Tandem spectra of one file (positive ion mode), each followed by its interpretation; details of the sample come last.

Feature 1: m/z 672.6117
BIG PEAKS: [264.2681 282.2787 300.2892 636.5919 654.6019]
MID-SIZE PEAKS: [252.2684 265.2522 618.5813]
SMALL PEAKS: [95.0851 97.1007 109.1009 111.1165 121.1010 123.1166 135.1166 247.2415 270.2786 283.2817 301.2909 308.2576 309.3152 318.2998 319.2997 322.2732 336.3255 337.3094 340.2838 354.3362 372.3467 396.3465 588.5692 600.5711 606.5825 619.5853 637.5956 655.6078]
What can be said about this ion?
A weak lead: Cer 40:0;O5, C40H81NO6, [M+H]+. (p = 0.68). It comes off at 23.0 min.

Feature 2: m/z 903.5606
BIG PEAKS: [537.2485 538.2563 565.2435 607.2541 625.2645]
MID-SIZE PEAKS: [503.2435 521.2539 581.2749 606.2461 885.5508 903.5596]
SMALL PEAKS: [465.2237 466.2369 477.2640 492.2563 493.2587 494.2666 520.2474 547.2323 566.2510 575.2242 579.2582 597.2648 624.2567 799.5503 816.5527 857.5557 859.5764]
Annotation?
Tentatively C=Cc1c(C)c2cc3nc(c4c5nc(cc6[nH]c(cc1[nH]2)c(C)c6CC)C(C)=C5C(=O)OC4(O)C(=O)OC)C(CCC(=O)OCC=C(C)CCCC(C)CCCC(C)CCCC(C)C)C3C or a related isomer (C55H74N4O7, [M+H]+). Likely class: Tetrapyrroles and derivatives. (p = 0.63). It comes off at 22.9 min.
Structure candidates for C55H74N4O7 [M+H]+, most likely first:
  C=Cc1c(C)c2cc3nc(c4c5nc(cc6[nH]c(cc1[nH]2)c(C)c6CC)C(C)=C5C(=O)OC4(O)C(=O)OC)C(CCC(=O)OCC=C(C)CCCC(C)CCCC(C)CCCC(C)C)C3C (0.63)
  other (0.37)

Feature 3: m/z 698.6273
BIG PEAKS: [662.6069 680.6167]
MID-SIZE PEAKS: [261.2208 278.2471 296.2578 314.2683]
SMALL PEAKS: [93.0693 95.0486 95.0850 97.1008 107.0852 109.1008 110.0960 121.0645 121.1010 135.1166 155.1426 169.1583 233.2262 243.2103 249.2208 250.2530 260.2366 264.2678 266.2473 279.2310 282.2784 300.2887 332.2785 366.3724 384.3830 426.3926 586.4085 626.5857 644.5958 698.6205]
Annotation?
Ion C42H84NO6+, likely [M+H]+ of C42H83NO6; structure open. (p = 0.99). It comes off at 23.2 min.

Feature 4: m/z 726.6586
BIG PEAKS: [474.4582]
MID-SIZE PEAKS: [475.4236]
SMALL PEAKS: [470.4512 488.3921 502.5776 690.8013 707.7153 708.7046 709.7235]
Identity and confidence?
Composition C44H88NO6+; not identified further. This scan alone may not settle the call. Much of the strong signal is not assigned to this ion. It comes off at 23.1 min.

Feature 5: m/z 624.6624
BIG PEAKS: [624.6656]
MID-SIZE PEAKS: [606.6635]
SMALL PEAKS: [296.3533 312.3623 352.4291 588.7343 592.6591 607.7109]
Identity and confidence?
Likely inorganic or metal-containing ion. (p = 0.65). It comes off at 22.9 min.

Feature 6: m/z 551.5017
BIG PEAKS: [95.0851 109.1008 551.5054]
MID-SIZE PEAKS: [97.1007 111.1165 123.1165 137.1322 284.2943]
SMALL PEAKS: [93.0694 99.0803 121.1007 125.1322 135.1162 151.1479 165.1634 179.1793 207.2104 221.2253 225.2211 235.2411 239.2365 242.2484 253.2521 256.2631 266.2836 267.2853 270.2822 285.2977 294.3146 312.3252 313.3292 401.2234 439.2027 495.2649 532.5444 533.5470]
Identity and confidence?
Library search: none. Tentative formulas, best first: C35H67O4+ (70% of fragment height). Small ions: 123.1165 C9H15+, 111.1165 C8H15+, 109.1008 C8H13+, 97.1007 C7H13+, 95.0851 C7H11+. It comes off at 23.1 min.

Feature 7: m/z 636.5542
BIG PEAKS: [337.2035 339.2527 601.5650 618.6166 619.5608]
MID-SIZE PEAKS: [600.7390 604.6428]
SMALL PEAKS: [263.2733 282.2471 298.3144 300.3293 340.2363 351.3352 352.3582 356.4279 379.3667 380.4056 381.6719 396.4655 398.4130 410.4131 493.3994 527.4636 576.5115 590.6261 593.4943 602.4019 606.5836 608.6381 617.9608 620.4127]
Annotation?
Ion formula probably C39H74NO5+. Much of the strong signal is not assigned to this ion. It comes off at 22.9 min.

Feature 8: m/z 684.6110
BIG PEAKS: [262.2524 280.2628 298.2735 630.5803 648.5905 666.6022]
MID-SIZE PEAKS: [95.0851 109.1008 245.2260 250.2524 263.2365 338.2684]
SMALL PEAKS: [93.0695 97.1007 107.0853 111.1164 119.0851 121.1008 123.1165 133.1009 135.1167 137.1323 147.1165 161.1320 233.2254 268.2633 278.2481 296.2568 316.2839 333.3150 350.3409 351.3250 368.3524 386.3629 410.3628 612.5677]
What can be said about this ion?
A weak lead: Cer 41:1;O5, C41H81NO6, [M+H]+. (p = 0.86). It comes off at 23.0 min.

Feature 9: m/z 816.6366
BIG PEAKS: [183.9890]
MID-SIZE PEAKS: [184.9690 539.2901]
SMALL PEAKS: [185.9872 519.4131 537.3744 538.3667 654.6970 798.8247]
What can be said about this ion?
Ion formula probably C46H89NO8P+. The selected precursor is its M+2 isotope peak. It comes off at 22.9 min.

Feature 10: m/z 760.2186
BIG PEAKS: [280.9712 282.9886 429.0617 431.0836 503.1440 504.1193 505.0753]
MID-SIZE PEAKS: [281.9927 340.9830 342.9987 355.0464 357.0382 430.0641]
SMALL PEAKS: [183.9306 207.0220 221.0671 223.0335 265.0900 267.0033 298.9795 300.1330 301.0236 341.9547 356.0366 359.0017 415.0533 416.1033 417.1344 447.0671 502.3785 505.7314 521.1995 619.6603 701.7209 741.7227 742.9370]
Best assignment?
Likely siloxane background ion. This scan alone may not settle the call. (p = 0.93). It comes off at 23.0 min.

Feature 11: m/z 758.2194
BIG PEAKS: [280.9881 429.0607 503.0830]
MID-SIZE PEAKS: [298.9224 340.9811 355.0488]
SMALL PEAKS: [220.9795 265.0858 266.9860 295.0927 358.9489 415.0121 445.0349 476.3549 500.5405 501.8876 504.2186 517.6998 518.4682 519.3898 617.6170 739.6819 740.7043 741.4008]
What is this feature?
Likely siloxane background ion. This scan alone may not settle the call. (p = 0.93). It comes off at 23.2 min.

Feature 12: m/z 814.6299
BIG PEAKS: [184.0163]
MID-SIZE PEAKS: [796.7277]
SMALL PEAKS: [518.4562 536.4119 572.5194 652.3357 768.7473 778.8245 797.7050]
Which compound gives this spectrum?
Ion formula probably C46H89NO8P+. (p = 0.51). It comes off at 23.2 min.

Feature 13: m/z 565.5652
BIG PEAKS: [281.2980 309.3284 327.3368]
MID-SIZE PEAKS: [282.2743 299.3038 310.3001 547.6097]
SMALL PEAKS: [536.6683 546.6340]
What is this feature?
Ion formula probably C36H73N2O2+. This scan alone may not settle the call. It comes off at 23.1 min.

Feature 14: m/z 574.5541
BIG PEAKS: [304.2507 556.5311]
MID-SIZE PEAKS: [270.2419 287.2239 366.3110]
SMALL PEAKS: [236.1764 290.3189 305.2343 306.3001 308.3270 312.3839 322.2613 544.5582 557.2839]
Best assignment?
Composition C38H72NO2+; not identified further. This scan alone may not settle the call. Much of the strong signal is not assigned to this ion. It comes off at 22.9 min.

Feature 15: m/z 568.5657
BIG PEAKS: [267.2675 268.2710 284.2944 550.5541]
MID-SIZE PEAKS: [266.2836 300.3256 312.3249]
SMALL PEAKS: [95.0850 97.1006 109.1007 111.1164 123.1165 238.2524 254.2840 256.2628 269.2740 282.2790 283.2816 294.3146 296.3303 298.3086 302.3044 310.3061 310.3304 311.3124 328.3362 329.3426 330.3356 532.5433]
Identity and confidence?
Likely the lipid Cer 36:0;O2 (C36H73NO3, [M+H]+). (p = 0.88). It comes off at 23.2 min.

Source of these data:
Source given for the study: soil microbial community
Mass spectrometer: LTQ Orbitrap Velos Pro
Study design: Arid grassland soil was dried at 45 C for 7 days to simulate summer drought, then wet to 19% water content. The soil lipidome was profiled over the first 180 min after wet-up, compared with the dry soil at 0 min.
Time: 180 min after wet-up
Method: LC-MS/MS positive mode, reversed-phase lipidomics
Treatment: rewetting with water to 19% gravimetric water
Material: arid grassland soil
Title: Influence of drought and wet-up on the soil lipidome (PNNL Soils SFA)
Tags: soil lipidomics, drought, wet-up
